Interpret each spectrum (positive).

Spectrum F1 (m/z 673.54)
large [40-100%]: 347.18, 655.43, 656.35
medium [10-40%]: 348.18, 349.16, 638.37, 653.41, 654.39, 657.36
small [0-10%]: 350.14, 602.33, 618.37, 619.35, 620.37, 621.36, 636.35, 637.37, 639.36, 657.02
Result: Best ion formula, uncertain: C42H73O6+. Observed at 385 s.

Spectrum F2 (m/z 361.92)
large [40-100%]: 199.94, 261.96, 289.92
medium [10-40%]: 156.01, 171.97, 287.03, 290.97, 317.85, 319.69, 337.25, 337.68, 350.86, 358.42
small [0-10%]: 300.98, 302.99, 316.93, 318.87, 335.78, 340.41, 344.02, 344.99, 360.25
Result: Reads as inorganic or metal-containing ion. Observed at 1111 s.

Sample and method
Source: Fungi
Acquired on: amaZon X
Preparation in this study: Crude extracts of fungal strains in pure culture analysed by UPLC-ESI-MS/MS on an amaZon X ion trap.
Material: crude extract of pure fungal culture
Method: UPLC-ESI-MS/MS, amaZon X
Setting: root endosphere isolate
Study: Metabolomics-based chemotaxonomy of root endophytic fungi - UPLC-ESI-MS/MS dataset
